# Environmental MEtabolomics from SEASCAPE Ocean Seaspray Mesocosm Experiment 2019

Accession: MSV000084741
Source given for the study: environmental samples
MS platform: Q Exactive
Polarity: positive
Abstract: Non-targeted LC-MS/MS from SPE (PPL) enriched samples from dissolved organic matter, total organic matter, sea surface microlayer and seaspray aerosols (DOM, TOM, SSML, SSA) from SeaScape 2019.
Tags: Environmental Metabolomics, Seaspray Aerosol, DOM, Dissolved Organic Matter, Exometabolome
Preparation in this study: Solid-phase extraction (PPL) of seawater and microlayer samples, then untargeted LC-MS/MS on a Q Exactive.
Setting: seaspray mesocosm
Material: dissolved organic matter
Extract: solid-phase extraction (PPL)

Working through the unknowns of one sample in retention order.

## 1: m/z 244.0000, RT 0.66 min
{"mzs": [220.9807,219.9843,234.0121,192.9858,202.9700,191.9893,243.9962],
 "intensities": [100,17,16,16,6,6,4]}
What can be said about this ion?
Reads as inorganic or metal-containing ion. Confidence 0.80.

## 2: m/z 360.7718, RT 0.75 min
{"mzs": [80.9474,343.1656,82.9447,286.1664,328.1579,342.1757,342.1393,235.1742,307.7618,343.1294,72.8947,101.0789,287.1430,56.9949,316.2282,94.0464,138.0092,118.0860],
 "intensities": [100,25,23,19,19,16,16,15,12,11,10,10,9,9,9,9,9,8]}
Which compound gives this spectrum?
Reads as inorganic or metal-containing ion. This scan alone may not settle the call. Confidence 0.78.

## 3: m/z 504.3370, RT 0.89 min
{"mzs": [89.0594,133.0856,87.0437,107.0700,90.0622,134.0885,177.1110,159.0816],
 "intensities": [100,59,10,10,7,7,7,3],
 "annotation": ["C4H9O2+","C6H13O3+","C4H7O2+","C4H11O3+","","","C8H17O4+",""]}
Best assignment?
Likely formula C22H46O11 ([M+NH4]+, ion C22H50NO11+). Likely class: Organooxygen compounds. Confidence 0.85.
Candidates for C22H46O11 [M+NH4]+, with the chance of each: 0.10 CCOCCOCCOCCOCCOCCOCCOCCOCCOCCOCCO | 0.07 OCCOCCOCCOCCOCCCCOCCOCCOCCOCCOCCO | 0.83 something else

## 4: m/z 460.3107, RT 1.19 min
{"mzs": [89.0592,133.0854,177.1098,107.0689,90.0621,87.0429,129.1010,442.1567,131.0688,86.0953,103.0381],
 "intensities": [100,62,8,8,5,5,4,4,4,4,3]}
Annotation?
Low-mass fragments fit 133.0854 C6H13O3+, 89.0592 C4H9O2+.

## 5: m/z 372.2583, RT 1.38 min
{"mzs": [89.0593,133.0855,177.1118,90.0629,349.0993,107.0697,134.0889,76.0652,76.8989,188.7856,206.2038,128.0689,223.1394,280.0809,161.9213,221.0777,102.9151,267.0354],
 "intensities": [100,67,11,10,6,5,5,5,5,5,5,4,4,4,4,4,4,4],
 "annotation": ["C4H9O2+","C6H13O3+","C8H17O4+","","","C4H11O3+","","","","","","","","","","","",""]}
Which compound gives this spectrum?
Likely formula C16H34O8 ([M+NH4]+, ion C16H38NO8+). This scan alone may not settle the call. Confidence 0.86.
Candidates for C16H34O8 [M+NH4]+, with the chance of each: 0.10 CCOCCOCCOCCOCCOCCOCCOCCO | 0.90 something else

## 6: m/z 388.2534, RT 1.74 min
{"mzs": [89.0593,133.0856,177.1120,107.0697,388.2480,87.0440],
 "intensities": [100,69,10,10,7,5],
 "annotation": ["C4H9O2+","C6H13O3+","C8H17O4+","C4H11O3+","","C4H7O2+"]}
Best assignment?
Likely Octaethylene glycol, OCCOCCOCCOCCOCCOCCOCCOCCO (C16H34O9, [M+NH4]+). Confidence 0.90.
Candidates for C16H34O9 [M+NH4]+, with the chance of each: 0.90 Octaethylene glycol, OCCOCCOCCOCCOCCOCCOCCOCCO | 0.10 something else

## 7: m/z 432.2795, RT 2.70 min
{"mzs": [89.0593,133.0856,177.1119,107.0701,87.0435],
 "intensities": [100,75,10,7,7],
 "annotation": ["C4H9O2+","C6H13O3+","C8H17O4+","C4H11O3+","C4H7O2+"]}
What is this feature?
Likely Nonaethylene glycol, OCCOCCOCCOCCOCCOCCOCCOCCOCCO (C18H38O10, [M+NH4]+). Likely class: Organooxygen compounds. Confidence 0.86.
Candidates for C18H38O10 [M+NH4]+, with the chance of each: 0.86 Nonaethylene glycol, OCCOCCOCCOCCOCCOCCOCCOCCOCCO | 0.14 something else

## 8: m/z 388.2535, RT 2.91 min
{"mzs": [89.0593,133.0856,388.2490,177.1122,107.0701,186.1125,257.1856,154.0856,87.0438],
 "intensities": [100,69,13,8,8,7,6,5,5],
 "annotation": ["C4H9O2+","C6H13O3+","C16H38NO9+ (precursor)","C8H17O4+","C4H11O3+","C9H16NO3+","","C8H12NO2+","C4H7O2+"]}
Best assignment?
Likely Octaethylene glycol, OCCOCCOCCOCCOCCOCCOCCOCCO (C16H34O9, [M+NH4]+). Likely class: Organooxygen compounds. Confidence 0.89.
Candidates for C16H34O9 [M+NH4]+, with the chance of each: 0.89 Octaethylene glycol, OCCOCCOCCOCCOCCOCCOCCOCCO | 0.11 something else

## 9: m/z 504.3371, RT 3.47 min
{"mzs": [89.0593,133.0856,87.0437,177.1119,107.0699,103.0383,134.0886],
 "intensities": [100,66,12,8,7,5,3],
 "annotation": ["C4H9O2+","C6H13O3+","C4H7O2+","C8H17O4+","C4H11O3+","C4H7O3+",""]}
What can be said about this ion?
Likely formula C22H46O11 ([M+NH4]+, ion C22H50NO11+). Likely class: Organooxygen compounds. Confidence 0.85.
Candidates for C22H46O11 [M+NH4]+, with the chance of each: 0.10 CCOCCOCCOCCOCCOCCOCCOCCOCCOCCOCCO | 0.07 OCCOCCOCCOCCOCCCCOCCOCCOCCOCCOCCO | 0.83 something else

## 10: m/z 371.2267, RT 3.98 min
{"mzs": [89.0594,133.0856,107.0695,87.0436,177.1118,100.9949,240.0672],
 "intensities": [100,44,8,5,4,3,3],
 "annotation": ["C4H9O2+","C6H13O3+","C4H11O3+","C4H7O2+","C8H17O4+","",""]}
Identity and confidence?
Likely Octaethylene glycol, OCCOCCOCCOCCOCCOCCOCCOCCO (C16H34O9, [M+H]+). Likely class: Organooxygen compounds. Confidence 0.77.
Candidates for C16H34O9 [M+H]+, with the chance of each: 0.77 Octaethylene glycol, OCCOCCOCCOCCOCCOCCOCCOCCO | 0.23 something else

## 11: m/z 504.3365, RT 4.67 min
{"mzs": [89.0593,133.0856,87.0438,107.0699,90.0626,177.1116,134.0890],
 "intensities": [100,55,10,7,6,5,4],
 "annotation": ["C4H9O2+","C6H13O3+","C4H7O2+","C4H11O3+","","C8H17O4+",""]}
What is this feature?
Likely formula C22H46O11 ([M+NH4]+, ion C22H50NO11+). Confidence 0.85.
Candidates for C22H46O11 [M+NH4]+, with the chance of each: 0.10 CCOCCOCCOCCOCCOCCOCCOCCOCCOCCOCCO | 0.07 OCCOCCOCCOCCOCCCCOCCOCCOCCOCCOCCO | 0.83 something else

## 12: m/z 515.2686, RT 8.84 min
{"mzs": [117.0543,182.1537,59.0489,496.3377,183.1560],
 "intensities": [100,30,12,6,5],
 "annotation": ["C5H9O3+","","C3H7O+","",""]}
Which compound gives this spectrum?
Ion formula probably C22H43O13+. Confidence 0.54.
Candidates for C22H42O13 [M+H]+, with the chance of each: 0.40 O=C(O)CCOCCOCCOCCOCCOCCOCCOCCOCCOCCC(=O)O | 0.60 something else

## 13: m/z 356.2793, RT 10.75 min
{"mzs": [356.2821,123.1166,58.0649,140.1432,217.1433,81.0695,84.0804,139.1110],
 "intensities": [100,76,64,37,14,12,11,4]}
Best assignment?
Candidate ion formulas, none certain: C20H38NO4+ 0.88. Under C20H38NO4+: fragments: 217.1433 C11H21O4+, 140.1432 C9H18N+, 139.1110 C9H15O+, 123.1166 C9H15+, 84.0804 C5H10N+, 81.0695 C6H9+, 58.0649 C3H8N+.

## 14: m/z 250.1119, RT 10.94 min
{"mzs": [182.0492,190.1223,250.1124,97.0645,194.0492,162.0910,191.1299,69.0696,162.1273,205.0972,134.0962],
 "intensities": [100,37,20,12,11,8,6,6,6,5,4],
 "annotation": ["C6H8N5S+ loss of C5H8","","C11H16N5S+ (precursor)","","C7H8N5S+ loss of C4H8","","","C5H9+","","",""]}
Which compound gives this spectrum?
Likely N-(3-methylbut-2-enyl)-2-methylsulfanyl-7H-purin-6-amine, CSc1nc(NCC=C(C)C)c2[nH]cnc2n1 (C11H15N5S, [M+H]+). Likely class: Imidazopyrimidines. Confidence 0.74.
Candidates for C11H15N5S [M+H]+, with the chance of each: 0.74 N-(3-methylbut-2-enyl)-2-methylsulfanyl-7H-purin-6-amine, CSc1nc(NCC=C(C)C)c2[nH]cnc2n1 | 0.26 something else

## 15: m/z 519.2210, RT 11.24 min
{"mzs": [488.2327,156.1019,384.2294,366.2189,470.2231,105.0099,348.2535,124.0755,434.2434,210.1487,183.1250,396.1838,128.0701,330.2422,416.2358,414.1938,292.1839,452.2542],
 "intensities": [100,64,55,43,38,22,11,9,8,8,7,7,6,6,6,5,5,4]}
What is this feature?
Low-mass fragments fit 156.1019 C8H14NO2+, 128.0701 C6H10NO2+, 124.0755 C7H10NO+.

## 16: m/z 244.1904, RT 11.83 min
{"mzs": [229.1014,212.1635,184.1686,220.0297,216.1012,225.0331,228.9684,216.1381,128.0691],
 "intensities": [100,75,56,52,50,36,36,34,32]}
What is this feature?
Ion formula C13H26NO3+; adduct and structure open. This scan alone may not settle the call.

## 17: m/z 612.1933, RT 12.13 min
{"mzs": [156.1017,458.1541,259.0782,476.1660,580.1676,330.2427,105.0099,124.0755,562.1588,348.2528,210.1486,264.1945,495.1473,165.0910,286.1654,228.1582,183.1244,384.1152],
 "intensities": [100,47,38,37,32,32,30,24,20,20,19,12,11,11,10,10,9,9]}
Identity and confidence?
Mass differences fit CH4O to 580.1676. Low-mass fragments fit 165.0910 C10H13O2+, 156.1017 C8H14NO2+, 124.0755 C7H10NO+.

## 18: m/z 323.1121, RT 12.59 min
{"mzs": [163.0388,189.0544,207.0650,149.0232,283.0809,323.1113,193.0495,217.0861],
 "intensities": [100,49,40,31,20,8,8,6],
 "annotation": ["C9H7O3+","C11H9O3+","C11H11O4+","C8H5O3+","C13H15O7+ loss of C3H4","C16H19O7+ (precursor)","C10H9O4+","C13H13O3+"]}
Best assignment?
Ion formula probably C16H19O7+. Confidence 0.74.

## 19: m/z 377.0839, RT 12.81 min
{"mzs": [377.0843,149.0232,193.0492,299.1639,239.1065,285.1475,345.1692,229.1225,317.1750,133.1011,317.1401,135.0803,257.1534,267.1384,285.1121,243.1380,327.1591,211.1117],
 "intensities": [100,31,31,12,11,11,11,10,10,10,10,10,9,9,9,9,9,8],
 "annotation": ["C16H18NaO9+ (precursor)","C8H5O3+","C10H9O4+","","","","","","","C10H13+","","C9H11O+","","","","","",""]}
Which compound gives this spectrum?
Ion formula probably C16H18NaO9+. This scan alone may not settle the call. Confidence 0.85.
Candidates for C16H18O9 [M+Na]+, with the chance of each: 0.22 Scopolin, COc1cc2ccc(=O)oc2cc1OC1OC(CO)C(O)C(O)C1O | 0.05 Magnolioside, COc1cc2oc(=O)ccc2cc1OC1OC(CO)C(O)C(O)C1O | 0.73 something else

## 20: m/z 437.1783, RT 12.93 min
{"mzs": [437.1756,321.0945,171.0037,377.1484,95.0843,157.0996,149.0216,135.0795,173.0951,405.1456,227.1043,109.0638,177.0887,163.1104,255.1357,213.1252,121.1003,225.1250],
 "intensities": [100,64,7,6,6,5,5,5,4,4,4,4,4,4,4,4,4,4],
 "annotation": ["C20H30NaO9+ (precursor)","C14H18NaO7+","","","C7H11+","","","C9H11O+","C12H13O+","","C13H16NaO2+","C7H9O+","C9H14NaO2+","C11H15O+","C15H20NaO2+","C13H18NaO+","C9H13+","C14H18NaO+"]}
Annotation?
Likely formula C20H30O9 ([M+Na]+, ion C20H30NaO9+). Likely class: Benzene and substituted derivatives. This scan alone may not settle the call. Confidence 0.86.
Candidates for C20H30O9 [M+Na]+, with the chance of each: 0.12 CCOCCOCCOC(=O)c1ccccc1C(=O)OCCOCCOCCO (in silico) | 0.12 CCC(CO)(CO)COC(=O)c1ccccc1C(=O)OCCOCCOCCO | 0.76 something else

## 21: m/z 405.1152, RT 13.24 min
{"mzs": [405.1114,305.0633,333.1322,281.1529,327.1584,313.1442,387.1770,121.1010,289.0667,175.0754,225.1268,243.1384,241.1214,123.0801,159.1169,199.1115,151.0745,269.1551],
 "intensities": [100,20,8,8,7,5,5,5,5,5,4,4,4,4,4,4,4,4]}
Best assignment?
Low-mass fragments fit 123.0801 C8H11O+, 121.1010 C9H13+.

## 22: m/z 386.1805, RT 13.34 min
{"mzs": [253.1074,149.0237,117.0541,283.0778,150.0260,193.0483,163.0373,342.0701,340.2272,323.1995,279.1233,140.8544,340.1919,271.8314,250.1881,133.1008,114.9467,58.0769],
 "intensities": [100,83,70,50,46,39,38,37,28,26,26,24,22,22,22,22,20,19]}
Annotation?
Ion formula probably C18H28NO8+. This scan alone may not settle the call.

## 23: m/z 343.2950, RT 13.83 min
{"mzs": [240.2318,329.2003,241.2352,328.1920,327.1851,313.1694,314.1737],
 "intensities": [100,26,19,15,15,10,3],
 "annotation": ["C15H30NO+","","","","","",""]}
Annotation?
Ion formula C19H39N2O3+; adduct and structure open. This scan alone may not settle the call. Confidence 0.98.

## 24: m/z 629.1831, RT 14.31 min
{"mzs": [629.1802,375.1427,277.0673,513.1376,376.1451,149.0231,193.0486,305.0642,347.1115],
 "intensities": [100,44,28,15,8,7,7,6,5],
 "annotation": ["C29H34NaO14+ (precursor)","C20H23O7+","C12H14NaO6+","C26H25O11+","","C8H5O3+","C10H9O4+","C15H13O7+","C18H19O7+"]}
Annotation?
Ion formula probably C29H34NaO14+. Confidence 0.58.

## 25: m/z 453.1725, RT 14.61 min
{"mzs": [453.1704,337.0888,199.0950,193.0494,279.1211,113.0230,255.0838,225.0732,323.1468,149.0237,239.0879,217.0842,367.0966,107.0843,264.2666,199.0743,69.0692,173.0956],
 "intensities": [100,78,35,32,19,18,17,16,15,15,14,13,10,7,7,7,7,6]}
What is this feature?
Low-mass fragments fit 113.0230 C5H5O3+, 69.0692 C5H9+.
